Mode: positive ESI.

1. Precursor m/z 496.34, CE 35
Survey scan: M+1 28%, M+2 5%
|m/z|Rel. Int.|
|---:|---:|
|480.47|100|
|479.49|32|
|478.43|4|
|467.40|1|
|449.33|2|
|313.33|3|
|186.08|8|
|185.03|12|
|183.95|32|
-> Ion formula probably C24H51NO7P+. This spectrum alone may not be enough to confirm it. Retention 91.6 min.

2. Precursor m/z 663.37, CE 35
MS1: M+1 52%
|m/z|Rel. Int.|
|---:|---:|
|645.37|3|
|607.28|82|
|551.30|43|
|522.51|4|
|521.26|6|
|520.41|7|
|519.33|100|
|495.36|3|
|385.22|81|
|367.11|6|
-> Ion formula probably C32H51N6O9+. This spectrum alone may not be enough to confirm it. (p = 0.64). Retention 91.7 min.

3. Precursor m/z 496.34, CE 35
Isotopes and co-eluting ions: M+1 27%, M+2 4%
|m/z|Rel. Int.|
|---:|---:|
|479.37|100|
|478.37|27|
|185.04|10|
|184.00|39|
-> Ion formula probably C24H51NO7P+. This spectrum alone may not be enough to confirm it. Retention 91.9 min.

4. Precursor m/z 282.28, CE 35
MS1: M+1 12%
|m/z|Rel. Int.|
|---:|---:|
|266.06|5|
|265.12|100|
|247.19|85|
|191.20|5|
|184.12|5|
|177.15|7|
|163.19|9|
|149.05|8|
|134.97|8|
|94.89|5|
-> Ion formula probably C18H36NO+. This spectrum alone may not be enough to confirm it. Retention 91.9 min.

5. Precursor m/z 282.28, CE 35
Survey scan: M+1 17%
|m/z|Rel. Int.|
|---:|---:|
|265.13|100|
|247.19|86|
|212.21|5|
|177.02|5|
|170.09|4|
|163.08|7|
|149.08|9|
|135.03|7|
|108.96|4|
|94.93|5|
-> Ion formula probably C18H36NO+. This spectrum alone may not be enough to confirm it. Retention 92.0 min.

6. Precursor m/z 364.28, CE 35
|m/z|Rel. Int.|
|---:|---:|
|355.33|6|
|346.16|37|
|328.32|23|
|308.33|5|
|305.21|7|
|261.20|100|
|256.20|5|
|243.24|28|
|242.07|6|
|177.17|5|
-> Ion formula probably C22H38NO3+. This spectrum alone may not be enough to confirm it. Retention 92.2 min.

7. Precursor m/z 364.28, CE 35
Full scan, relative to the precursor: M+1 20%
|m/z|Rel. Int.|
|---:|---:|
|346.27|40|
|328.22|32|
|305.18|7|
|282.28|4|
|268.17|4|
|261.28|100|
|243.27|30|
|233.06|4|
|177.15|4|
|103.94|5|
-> Ion formula probably C22H38NO3+. This spectrum alone may not be enough to confirm it. Retention 92.2 min.

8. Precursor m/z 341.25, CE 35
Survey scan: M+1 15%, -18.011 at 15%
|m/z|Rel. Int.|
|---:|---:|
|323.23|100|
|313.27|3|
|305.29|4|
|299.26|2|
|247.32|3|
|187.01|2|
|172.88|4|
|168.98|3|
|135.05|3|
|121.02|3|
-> Ion formula probably C23H33O2+. This spectrum alone may not be enough to confirm it. Retention 92.3 min.

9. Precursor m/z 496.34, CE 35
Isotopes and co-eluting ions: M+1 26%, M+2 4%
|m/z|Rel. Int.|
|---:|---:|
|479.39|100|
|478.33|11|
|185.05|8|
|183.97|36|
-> Ion formula probably C24H51NO7P+. This spectrum alone may not be enough to confirm it. Retention 92.4 min.

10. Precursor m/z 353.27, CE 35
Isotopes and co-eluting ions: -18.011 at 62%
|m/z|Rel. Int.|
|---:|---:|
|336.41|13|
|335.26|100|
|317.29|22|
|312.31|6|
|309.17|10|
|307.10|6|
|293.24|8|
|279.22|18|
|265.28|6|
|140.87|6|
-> Ion formula probably C21H37O4+. This spectrum alone may not be enough to confirm it. (p = 0.82). Retention 92.4 min.

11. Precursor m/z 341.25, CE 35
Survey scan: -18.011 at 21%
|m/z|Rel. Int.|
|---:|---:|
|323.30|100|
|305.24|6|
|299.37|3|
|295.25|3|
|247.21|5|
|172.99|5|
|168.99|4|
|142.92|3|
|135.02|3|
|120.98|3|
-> Ion formula probably C23H33O2+. This spectrum alone may not be enough to confirm it. Retention 92.4 min.

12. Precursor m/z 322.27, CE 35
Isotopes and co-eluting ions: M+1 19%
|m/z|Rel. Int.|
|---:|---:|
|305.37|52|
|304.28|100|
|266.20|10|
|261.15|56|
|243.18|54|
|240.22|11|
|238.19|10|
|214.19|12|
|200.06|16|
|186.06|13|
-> Ion formula probably C20H36NO2+. This spectrum alone may not be enough to confirm it. Retention 92.4 min.

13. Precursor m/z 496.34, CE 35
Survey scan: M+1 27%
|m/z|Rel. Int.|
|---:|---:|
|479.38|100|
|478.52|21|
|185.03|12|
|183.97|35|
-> Ion formula probably C24H51NO7P+. This spectrum alone may not be enough to confirm it. Retention 92.5 min.

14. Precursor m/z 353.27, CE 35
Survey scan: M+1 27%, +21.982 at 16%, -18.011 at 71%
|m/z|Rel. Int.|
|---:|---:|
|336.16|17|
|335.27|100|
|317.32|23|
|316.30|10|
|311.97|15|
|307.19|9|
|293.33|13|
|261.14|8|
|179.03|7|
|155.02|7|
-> Ion formula probably C21H37O4+. This spectrum alone may not be enough to confirm it. Retention 92.5 min.

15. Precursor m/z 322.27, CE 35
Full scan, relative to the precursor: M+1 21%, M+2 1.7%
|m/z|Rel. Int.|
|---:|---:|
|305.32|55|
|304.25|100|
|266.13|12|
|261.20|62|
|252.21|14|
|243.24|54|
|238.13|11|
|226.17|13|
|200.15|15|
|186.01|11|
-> Ion formula probably C20H36NO2+. This spectrum alone may not be enough to confirm it. Retention 92.5 min.

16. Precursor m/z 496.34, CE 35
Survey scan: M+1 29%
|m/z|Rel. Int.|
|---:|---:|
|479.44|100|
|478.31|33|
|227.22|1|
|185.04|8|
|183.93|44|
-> Ion formula probably C24H51NO7P+. This spectrum alone may not be enough to confirm it. Retention 92.5 min.

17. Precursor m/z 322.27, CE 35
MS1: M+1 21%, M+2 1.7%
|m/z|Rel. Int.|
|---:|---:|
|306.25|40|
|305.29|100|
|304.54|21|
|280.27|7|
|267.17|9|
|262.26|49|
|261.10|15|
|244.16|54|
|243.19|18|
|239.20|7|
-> Ion formula probably C20H36NO2+. This spectrum alone may not be enough to confirm it. Retention 92.5 min.

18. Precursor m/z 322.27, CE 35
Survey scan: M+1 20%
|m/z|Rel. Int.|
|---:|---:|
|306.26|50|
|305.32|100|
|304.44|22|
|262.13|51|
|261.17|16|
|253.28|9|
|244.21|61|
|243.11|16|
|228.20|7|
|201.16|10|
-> Ion formula probably C20H36NO2+. This spectrum alone may not be enough to confirm it. Retention 92.6 min.

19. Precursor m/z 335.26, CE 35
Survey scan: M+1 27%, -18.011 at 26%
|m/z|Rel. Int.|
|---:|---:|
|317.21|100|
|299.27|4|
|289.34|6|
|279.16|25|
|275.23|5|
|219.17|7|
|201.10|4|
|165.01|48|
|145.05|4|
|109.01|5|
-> Ion formula probably C21H35O3+. This spectrum alone may not be enough to confirm it. Retention 92.6 min.

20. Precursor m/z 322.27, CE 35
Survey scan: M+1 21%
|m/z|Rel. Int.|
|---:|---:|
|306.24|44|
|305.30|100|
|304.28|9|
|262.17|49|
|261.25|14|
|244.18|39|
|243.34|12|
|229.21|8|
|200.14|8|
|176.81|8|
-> Ion formula probably C20H36NO2+. This spectrum alone may not be enough to confirm it. Retention 92.7 min.

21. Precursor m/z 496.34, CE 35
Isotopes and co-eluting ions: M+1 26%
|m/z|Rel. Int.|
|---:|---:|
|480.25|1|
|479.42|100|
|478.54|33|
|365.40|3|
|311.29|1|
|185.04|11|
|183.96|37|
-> Ion formula probably C24H51NO7P+. This spectrum alone may not be enough to confirm it. Retention 93.0 min.

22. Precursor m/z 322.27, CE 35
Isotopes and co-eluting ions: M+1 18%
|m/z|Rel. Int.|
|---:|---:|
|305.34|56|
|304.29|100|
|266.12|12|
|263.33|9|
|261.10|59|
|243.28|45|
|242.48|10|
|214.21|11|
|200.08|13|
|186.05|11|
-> Ion formula probably C20H36NO2+. This spectrum alone may not be enough to confirm it. Retention 93.1 min.

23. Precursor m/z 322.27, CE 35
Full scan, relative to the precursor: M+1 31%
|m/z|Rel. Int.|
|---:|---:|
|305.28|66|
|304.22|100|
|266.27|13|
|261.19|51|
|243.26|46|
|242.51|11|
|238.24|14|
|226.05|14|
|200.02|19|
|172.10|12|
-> Ion formula probably C20H36NO2+. This spectrum alone may not be enough to confirm it. Retention 93.2 min.

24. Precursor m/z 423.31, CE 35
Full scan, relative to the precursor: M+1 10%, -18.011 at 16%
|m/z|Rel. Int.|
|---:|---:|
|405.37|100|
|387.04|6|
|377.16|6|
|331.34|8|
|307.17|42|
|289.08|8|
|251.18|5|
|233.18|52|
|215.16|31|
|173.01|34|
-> Ion formula probably C25H43O5+. This spectrum alone may not be enough to confirm it. Retention 93.2 min.

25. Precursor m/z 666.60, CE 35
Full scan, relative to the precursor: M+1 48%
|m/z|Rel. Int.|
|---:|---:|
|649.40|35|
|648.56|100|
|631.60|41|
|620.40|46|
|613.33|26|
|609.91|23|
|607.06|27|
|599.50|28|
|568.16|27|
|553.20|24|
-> Ion formula probably C41H80NO5+. This spectrum alone may not be enough to confirm it. Retention 93.2 min.

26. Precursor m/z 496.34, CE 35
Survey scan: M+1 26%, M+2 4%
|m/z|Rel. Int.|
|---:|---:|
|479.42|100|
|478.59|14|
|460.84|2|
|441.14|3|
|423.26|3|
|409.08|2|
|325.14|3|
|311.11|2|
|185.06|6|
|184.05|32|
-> Ion formula probably C24H51NO7P+. This spectrum alone may not be enough to confirm it. Retention 93.4 min.

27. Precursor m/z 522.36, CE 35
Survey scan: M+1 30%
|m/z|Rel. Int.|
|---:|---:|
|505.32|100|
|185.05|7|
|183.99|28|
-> Ion formula probably C26H53NO7P+. This spectrum alone may not be enough to confirm it. Retention 93.6 min.

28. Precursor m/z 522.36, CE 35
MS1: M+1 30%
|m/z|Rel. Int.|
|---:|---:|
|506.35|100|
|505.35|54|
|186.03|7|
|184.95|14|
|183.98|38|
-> Ion formula probably C26H53NO7P+. This spectrum alone may not be enough to confirm it. Retention 94.3 min.

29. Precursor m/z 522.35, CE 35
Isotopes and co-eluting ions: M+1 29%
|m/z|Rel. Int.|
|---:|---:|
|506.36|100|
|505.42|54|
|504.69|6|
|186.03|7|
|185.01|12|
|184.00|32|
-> Ion formula probably C26H53NO7P+. This spectrum alone may not be enough to confirm it. Retention 94.8 min.

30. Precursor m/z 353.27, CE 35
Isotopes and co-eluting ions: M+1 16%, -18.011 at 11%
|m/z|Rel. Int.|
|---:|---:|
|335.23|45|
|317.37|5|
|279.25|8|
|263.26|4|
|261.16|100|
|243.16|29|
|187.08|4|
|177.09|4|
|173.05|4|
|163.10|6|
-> Ion formula probably C21H37O4+. This spectrum alone may not be enough to confirm it. Retention 94.9 min.

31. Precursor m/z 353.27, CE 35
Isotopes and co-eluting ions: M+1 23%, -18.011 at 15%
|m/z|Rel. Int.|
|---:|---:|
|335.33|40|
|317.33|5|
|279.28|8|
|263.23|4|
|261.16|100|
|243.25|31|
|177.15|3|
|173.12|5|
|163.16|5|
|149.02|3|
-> Ion formula probably C21H37O4+. This spectrum alone may not be enough to confirm it. Retention 95.0 min.

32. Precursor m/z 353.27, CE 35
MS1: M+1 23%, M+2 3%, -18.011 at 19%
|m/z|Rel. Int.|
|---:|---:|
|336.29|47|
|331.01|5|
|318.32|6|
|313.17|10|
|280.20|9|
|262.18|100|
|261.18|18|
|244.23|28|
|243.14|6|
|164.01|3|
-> Ion formula probably C21H37O4+. This spectrum alone may not be enough to confirm it. Retention 95.1 min.

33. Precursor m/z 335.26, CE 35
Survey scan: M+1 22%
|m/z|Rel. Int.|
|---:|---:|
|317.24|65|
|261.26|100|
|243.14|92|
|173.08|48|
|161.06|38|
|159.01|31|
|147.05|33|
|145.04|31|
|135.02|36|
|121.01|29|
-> Ion formula probably C21H35O3+. This spectrum alone may not be enough to confirm it. Retention 95.1 min.

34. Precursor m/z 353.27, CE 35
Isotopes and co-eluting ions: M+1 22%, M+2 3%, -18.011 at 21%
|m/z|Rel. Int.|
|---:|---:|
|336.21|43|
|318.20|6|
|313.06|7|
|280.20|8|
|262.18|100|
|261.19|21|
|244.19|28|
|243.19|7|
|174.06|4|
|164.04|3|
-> Ion formula probably C21H37O4+. This spectrum alone may not be enough to confirm it. Retention 95.2 min.

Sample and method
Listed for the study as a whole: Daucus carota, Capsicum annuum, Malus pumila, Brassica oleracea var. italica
Instrument: LTQ-FT (Thermo Fisher Scientific)
Sample metadata: isolate: KDRI2022_SE62_KP002; tissue: stalk and floret; organism: Brassica oleracea var. italica
Study: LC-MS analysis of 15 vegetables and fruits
